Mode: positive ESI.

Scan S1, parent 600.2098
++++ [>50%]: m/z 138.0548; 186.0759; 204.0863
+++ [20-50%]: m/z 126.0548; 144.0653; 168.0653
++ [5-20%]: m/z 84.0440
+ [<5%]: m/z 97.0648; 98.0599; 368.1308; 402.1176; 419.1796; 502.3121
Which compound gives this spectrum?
By mass alone: 168.0653 C8H10NO3+, 144.0653 C6H10NO3+, 138.0548 C7H8NO2+, 126.0548 C6H8NO2+, 84.0440 C4H6NO+. Formula candidates: C27H38NO12S+ 0.15. It comes off at 582 s.

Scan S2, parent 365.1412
++++ [>50%]: m/z 267.1739 [C19H23O+ (loss of H2O4S)]
+++ [20-50%]: m/z 283.1360 [C15H23O3S+ (loss of C4H2O2)]
++ [5-20%]: m/z 81.0697 [C6H9+]; 93.0695 [C7H9+]; 97.0646 [C6H9O+]; 107.0854 [C8H11+]; 119.0852 [C9H11+]; 133.1013 [C10H13+]; 145.1010 [C11H13+]; 157.1011 [C12H13+]; 159.1167 [C12H15+]; 201.1272 [C14H17O+]; 223.1480 [C17H19+]; 225.1271 [C16H17O+]; 249.1633; 283.2032; 285.1843 [C19H25O2+ (loss of SO3)]; 301.1470; 311.1996; 329.2107; 347.2212; 365.1425 [C19H25O5S+ (precursor)]
What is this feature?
Tentative composition C19H25O5S+. It comes off at 583 s.

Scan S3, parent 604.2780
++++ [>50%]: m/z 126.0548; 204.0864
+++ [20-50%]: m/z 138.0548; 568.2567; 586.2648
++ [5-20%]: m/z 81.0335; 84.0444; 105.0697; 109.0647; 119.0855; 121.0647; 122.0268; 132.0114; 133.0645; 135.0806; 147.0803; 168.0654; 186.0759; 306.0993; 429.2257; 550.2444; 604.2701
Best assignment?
Precursor loses 2 H2O to 568.2567. Formula candidates: C28H46NO11S+ 0.81. Assuming C28H46NO11S+: assigned ions: 568.2567 C28H42NO9S+, 550.2444 C28H40NO8S+, 429.2257 C25H33O6+, 306.0993 C12H20NO6S+, 204.0864 C8H14NO5+, 186.0759 C8H12NO4+, 168.0654 C8H10NO3+, 147.0803 C10H11O+, 138.0548 C7H8NO2+, 135.0806 C9H11O+, 133.0645 C9H9O+, 132.0114 C4H6NO2S+, 126.0548 C6H8NO2+, 122.0268 C3H8NO2S+, 121.0647 C8H9O+, 119.0855 C9H11+, 109.0647 C7H9O+, 105.0697 C8H9+, 84.0444 C4H6NO+, 81.0335 C5H5O+. It comes off at 582 s.

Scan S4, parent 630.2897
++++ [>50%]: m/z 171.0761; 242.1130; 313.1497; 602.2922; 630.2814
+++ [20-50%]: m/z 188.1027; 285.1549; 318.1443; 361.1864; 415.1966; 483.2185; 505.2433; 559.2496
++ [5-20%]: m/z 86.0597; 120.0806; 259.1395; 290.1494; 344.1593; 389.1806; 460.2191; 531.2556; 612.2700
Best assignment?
By mass alone: 171.0761 C7H11N2O3+, 120.0806 C8H10N+, 86.0597 C4H8NO+. It comes off at 584 s.

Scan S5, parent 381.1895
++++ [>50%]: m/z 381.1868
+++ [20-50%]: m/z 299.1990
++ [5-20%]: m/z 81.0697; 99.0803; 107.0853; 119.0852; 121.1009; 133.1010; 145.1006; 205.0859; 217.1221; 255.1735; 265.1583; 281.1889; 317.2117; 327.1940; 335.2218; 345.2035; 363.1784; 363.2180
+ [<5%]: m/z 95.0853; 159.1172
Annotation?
Precursor loses H2O to 363.1784. By mass alone: 159.1172 C12H15+, 145.1006 C11H13+, 133.1010 C10H13+, 121.1009 C9H13+, 119.0852 C9H11+, 107.0853 C8H11+, 99.0803 C6H11O+, 95.0853 C7H11+, 81.0697 C6H9+. It comes off at 582 s.

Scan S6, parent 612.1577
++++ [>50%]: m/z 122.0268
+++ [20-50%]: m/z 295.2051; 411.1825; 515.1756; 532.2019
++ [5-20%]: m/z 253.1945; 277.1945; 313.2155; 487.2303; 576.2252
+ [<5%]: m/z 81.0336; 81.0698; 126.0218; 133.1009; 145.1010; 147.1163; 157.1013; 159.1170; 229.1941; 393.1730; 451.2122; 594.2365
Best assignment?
Precursor loses SO3 to 532.2019. Formula candidates: C23H34NO16S+ 0.09. It comes off at 583 s.

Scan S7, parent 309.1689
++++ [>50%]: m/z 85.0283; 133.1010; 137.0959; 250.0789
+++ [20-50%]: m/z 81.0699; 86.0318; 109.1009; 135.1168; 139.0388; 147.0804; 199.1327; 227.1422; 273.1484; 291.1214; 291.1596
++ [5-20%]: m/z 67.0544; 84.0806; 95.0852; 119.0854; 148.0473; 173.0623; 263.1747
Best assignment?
Precursor loses H2O to 291.1596, 2 H2O to 273.1484. By mass alone: 139.0388 C7H7O3+, 137.0959 C9H13O+, 135.1168 C10H15+, 133.1010 C10H13+, 119.0854 C9H11+, 109.1009 C8H13+, 95.0852 C7H11+, 85.0283 C4H5O2+, 84.0806 C5H10N+, 81.0699 C6H9+, 67.0544 C5H7+. It comes off at 581 s.

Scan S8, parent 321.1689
++++ [>50%]: m/z 163.1116 [C11H15O+]; 267.1378 [C18H19O2+ (loss of 3 H2O)]; 285.1482 [C18H21O3+ (loss of 2 H2O)]; 285.1845; 303.1592 [C18H23O4+ (loss of H2O)]; 321.1698 [C18H25O5+ (precursor)]
+++ [20-50%]: m/z 81.0698 [C6H9+]; 93.0698 [C7H9+]; 121.1011 [C9H13+]; 123.0803 [C8H11O+]; 131.0853 [C10H11+]; 132.0659; 135.0802 [C9H11O+]; 147.1169 [C11H15+]; 150.0549; 151.1117 [C10H15O+]; 221.1517; 239.1426 [C17H19O+ (loss of CH6O4)]; 243.1375 [C16H19O2+ (loss of C2H6O3)]; 257.1532 [C17H21O2+ (loss of CH2O2 + H2O)]; 303.0980; 303.1956
What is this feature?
Ion C18H25O5+, likely [M+H]+ of C18H24O5; structure open. It comes off at 582 s.

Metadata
Source: Homo sapiens
Material: meconium
Method: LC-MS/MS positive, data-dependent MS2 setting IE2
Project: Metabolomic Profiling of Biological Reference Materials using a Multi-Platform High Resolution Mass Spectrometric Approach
Keywords: Metabolomics, Biofluid
